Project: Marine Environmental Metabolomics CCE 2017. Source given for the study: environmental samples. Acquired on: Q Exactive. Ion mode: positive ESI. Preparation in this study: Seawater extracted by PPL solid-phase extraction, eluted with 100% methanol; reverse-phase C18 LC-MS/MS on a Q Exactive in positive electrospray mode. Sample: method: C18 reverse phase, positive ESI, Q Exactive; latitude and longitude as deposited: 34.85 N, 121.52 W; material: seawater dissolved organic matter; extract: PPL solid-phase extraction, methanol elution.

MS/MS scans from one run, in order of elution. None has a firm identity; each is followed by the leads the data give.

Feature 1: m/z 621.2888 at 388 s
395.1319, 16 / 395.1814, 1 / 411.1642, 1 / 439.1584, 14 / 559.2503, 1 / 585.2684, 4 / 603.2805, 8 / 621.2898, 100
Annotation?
Formula: undetermined. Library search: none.

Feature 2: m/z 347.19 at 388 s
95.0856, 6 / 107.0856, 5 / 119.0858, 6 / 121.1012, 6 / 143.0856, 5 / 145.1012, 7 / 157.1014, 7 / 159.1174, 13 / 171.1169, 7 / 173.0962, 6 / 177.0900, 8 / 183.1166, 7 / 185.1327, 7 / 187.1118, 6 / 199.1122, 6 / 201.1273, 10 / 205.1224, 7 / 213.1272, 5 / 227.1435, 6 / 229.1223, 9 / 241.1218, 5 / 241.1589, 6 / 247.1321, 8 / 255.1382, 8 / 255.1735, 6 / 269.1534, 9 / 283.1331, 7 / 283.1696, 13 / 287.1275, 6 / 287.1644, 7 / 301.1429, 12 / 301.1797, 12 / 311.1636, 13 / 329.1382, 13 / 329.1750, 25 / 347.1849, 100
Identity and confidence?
Fragments with one fitting formula: 171.1169 C13H15+, 159.1174 C12H15+, 143.0856 C11H11+, 121.1012 C9H13+, 119.0858 C9H11+, 107.0856 C8H11+, 95.0856 C7H11+. Formula: undetermined. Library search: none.

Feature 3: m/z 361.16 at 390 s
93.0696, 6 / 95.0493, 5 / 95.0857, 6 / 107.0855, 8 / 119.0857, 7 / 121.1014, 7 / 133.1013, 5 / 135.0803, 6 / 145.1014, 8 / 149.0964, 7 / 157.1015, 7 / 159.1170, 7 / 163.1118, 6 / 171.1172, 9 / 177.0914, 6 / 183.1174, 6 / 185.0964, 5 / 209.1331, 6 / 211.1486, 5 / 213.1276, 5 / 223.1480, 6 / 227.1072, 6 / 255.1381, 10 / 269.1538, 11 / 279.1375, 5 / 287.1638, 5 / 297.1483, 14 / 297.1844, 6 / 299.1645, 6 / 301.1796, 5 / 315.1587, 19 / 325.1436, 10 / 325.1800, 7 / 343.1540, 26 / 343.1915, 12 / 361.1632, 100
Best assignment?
Fragments with one fitting formula: 171.1172 C13H15+, 163.1118 C11H15O+, 159.1170 C12H15+, 149.0964 C10H13O+, 135.0803 C9H11O+, 121.1014 C9H13+, 119.0857 C9H11+, 107.0855 C8H11+, 95.0857 C7H11+, 95.0493 C6H7O+, 93.0696 C7H9+. Formula: undetermined. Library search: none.

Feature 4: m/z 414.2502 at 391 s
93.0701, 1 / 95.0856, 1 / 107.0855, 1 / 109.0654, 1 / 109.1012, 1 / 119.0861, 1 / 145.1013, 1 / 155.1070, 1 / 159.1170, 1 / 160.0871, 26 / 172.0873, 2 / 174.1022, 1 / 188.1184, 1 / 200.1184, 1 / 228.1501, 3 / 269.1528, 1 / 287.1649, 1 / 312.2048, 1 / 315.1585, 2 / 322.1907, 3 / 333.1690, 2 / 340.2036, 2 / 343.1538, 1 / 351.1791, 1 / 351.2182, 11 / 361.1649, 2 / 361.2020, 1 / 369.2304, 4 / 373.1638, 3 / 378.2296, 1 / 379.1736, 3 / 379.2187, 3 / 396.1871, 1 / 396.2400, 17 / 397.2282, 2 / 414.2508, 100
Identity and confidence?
Fragments with one fitting formula: 174.1022 C10H12N3+, 172.0873 C10H10N3+, 160.0871 C9H10N3+, 95.0856 C7H11+, 93.0701 C7H9+. Formula: undetermined. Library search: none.

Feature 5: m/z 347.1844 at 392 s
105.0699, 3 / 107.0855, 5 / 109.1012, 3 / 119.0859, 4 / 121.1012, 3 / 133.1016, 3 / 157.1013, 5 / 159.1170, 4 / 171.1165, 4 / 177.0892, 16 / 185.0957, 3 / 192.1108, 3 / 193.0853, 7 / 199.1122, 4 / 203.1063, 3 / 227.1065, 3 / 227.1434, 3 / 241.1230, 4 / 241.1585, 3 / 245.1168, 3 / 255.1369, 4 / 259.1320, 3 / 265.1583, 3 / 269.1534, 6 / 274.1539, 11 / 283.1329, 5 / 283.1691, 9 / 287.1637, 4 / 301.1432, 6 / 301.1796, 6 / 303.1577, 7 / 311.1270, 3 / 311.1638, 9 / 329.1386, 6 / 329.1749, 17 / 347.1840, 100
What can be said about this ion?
Fragments with one fitting formula: 171.1165 C13H15+, 159.1170 C12H15+, 121.1012 C9H13+, 119.0859 C9H11+, 109.1012 C8H13+, 107.0855 C8H11+, 105.0699 C8H9+. Formula: undetermined. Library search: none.

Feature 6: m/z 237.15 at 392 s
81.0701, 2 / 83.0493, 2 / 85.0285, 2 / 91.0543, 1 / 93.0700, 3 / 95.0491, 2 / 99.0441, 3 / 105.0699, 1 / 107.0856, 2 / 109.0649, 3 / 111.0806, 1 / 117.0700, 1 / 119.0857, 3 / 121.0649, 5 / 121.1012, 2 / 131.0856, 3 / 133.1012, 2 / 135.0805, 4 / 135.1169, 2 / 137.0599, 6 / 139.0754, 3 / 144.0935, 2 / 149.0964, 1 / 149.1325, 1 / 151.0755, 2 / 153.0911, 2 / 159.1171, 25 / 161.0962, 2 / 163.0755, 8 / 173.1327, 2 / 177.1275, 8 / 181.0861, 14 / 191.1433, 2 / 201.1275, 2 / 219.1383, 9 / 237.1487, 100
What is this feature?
Fragments with one fitting formula: 173.1327 C13H17+, 159.1171 C12H15+, 149.1325 C11H17+, 149.0964 C10H13O+, 135.1169 C10H15+, 135.0805 C9H11O+, 131.0856 C10H11+, 121.1012 C9H13+, 121.0649 C8H9O+, 119.0857 C9H11+, 117.0700 C9H9+, 111.0806 C7H11O+, 109.0649 C7H9O+, 107.0856 C8H11+, 105.0699 C8H9+, 99.0441 C5H7O2+, 95.0491 C6H7O+, 93.0700 C7H9+, 85.0285 C4H5O2+, 83.0493 C5H7O+, 81.0701 C6H9+. Formula: undetermined. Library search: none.

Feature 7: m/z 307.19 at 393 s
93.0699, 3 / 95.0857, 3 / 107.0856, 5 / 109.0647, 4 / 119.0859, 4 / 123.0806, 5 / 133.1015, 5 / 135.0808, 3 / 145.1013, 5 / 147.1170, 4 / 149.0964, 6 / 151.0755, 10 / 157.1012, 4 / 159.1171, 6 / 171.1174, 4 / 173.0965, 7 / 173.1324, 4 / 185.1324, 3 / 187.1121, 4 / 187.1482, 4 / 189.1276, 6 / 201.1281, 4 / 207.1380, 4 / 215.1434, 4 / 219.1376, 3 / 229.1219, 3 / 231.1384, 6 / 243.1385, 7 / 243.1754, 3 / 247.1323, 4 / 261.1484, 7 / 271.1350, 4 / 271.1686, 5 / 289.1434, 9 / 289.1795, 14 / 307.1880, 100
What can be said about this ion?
Fragments with one fitting formula: 173.1324 C13H17+, 171.1174 C13H15+, 159.1171 C12H15+, 149.0964 C10H13O+, 147.1170 C11H15+, 135.0808 C9H11O+, 123.0806 C8H11O+, 119.0859 C9H11+, 109.0647 C7H9O+, 107.0856 C8H11+, 95.0857 C7H11+, 93.0699 C7H9+. Formula: undetermined. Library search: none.

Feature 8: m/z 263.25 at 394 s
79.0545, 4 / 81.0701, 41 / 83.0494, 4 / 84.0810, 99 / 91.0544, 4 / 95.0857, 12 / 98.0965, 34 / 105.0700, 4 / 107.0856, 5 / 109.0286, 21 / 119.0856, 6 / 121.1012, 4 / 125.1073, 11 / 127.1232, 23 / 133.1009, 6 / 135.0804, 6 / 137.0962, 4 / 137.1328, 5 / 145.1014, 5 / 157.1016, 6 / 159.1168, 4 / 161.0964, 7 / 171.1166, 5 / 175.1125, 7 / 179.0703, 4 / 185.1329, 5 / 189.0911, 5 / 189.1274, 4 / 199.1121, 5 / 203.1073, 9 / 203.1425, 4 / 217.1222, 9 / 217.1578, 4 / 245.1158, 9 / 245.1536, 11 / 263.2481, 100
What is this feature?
Fragments with one fitting formula: 127.1232 C7H15N2+, 125.1073 C7H13N2+, 119.0856 C9H11+, 98.0965 C6H12N+, 95.0857 C7H11+, 84.0810 C5H10N+, 81.0701 C6H9+. Formula: undetermined. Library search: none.

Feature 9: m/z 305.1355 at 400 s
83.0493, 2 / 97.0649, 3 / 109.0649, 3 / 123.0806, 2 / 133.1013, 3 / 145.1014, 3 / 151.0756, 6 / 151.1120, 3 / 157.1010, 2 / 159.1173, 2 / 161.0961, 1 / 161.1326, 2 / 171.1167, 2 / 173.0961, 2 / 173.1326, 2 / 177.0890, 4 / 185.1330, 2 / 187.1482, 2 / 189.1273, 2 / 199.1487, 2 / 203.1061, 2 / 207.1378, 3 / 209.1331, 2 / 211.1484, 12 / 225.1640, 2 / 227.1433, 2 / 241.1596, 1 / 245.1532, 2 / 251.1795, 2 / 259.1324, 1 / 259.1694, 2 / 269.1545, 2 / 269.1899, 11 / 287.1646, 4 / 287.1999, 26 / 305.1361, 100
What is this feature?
Fragments with one fitting formula: 173.1326 C13H17+, 161.1326 C12H17+, 159.1173 C12H15+, 151.1120 C10H15O+, 123.0806 C8H11O+, 109.0649 C7H9O+, 97.0649 C6H9O+, 83.0493 C5H7O+. Formula: undetermined. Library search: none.

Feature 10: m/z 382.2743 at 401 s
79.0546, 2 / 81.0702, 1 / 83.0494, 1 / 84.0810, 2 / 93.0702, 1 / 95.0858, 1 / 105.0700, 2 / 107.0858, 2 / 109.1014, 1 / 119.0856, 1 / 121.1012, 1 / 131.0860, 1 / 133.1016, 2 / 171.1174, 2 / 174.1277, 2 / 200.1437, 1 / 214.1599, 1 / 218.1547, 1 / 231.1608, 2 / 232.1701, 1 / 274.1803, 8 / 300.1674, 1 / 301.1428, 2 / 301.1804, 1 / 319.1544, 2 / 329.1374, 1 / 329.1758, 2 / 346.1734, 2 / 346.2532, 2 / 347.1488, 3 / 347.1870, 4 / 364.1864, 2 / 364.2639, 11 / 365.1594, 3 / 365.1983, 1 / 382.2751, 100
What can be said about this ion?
Fragments with one fitting formula: 174.1277 C12H16N+, 171.1174 C13H15+, 131.0860 C10H11+, 121.1012 C9H13+, 119.0856 C9H11+, 109.1014 C8H13+, 107.0858 C8H11+, 105.0700 C8H9+, 95.0858 C7H11+, 93.0702 C7H9+, 84.0810 C5H10N+, 83.0494 C5H7O+, 81.0702 C6H9+, 79.0546 C6H7+. Formula: undetermined. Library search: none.

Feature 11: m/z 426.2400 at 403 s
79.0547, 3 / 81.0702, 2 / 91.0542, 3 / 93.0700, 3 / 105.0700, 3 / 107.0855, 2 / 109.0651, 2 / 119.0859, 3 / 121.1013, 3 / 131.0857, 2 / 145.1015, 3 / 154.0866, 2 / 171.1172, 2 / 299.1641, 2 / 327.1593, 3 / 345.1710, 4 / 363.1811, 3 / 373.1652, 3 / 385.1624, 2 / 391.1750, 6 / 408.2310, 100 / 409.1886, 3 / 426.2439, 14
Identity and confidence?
Formula: undetermined. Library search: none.

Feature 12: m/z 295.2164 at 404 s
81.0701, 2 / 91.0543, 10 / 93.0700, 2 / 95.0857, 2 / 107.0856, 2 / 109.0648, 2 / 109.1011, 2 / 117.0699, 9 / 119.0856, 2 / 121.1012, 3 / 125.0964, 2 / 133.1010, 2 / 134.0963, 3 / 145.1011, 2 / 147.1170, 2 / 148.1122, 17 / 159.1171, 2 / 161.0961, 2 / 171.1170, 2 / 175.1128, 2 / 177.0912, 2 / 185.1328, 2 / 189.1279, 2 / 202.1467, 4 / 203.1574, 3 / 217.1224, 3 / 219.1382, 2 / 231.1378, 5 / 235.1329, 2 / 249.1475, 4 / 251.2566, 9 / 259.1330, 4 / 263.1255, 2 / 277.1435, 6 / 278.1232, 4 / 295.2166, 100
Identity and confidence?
The ion at 148.1122 would be the monomer if this is a proton-bound dimer. Fragments with one fitting formula: 171.1170 C13H15+, 159.1171 C12H15+, 148.1122 C10H14N+, 147.1170 C11H15+, 134.0963 C9H12N+, 121.1012 C9H13+, 119.0856 C9H11+, 117.0699 C9H9+, 109.1011 C8H13+, 107.0856 C8H11+, 95.0857 C7H11+, 93.0700 C7H9+, 91.0543 C7H7+, 81.0701 C6H9+. Formula: undetermined. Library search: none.

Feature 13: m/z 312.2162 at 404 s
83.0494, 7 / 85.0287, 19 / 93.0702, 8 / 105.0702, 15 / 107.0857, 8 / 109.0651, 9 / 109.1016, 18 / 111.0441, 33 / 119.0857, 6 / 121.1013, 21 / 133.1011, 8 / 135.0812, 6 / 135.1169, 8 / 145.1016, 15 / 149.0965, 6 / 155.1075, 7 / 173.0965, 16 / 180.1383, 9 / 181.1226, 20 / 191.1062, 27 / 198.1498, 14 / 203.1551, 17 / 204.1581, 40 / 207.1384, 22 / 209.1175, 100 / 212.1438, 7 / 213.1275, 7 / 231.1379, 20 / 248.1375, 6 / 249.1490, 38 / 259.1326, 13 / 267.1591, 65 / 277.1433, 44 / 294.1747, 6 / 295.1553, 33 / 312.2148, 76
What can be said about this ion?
Fragments with one fitting formula: 149.0965 C10H13O+, 135.1169 C10H15+, 135.0812 C9H11O+, 121.1013 C9H13+, 119.0857 C9H11+, 111.0441 C6H7O2+, 109.1016 C8H13+, 109.0651 C7H9O+, 107.0857 C8H11+, 105.0702 C8H9+, 93.0702 C7H9+, 85.0287 C4H5O2+, 83.0494 C5H7O+. Formula: undetermined. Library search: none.

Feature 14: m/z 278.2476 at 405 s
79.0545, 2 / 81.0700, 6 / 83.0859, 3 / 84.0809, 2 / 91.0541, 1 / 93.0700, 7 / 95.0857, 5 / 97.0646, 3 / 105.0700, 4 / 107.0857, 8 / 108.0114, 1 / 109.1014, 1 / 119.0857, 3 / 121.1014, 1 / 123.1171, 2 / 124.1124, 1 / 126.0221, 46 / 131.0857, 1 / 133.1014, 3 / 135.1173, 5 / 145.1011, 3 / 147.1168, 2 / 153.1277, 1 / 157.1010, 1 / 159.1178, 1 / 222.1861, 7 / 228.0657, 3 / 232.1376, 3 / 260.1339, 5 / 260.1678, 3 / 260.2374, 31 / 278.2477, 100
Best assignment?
Fragments with one fitting formula: 135.1173 C10H15+, 119.0857 C9H11+, 107.0857 C8H11+, 105.0700 C8H9+, 97.0646 C6H9O+, 95.0857 C7H11+, 93.0700 C7H9+, 84.0809 C5H10N+, 83.0859 C6H11+, 81.0700 C6H9+, 79.0545 C6H7+. Formula: undetermined. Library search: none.

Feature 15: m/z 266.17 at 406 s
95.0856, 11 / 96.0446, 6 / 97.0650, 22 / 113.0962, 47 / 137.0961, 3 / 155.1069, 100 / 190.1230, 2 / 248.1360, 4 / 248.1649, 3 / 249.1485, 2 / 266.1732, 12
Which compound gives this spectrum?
Fragments with one fitting formula: 95.0856 C7H11+. Formula: undetermined. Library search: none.

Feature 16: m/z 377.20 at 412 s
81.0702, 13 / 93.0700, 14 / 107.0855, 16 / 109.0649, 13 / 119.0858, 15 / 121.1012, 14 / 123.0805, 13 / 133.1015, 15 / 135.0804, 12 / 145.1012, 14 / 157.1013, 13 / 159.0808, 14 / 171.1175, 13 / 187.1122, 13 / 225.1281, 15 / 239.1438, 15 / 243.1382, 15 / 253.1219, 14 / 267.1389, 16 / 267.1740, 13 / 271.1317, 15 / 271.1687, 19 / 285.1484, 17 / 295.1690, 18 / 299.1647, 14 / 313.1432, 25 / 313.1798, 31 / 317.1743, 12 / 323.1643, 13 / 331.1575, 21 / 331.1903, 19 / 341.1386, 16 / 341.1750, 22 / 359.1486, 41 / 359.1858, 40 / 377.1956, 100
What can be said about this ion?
Likely calcium adduct ion: CaC17H36NO3Cl+. (p = 0.52)
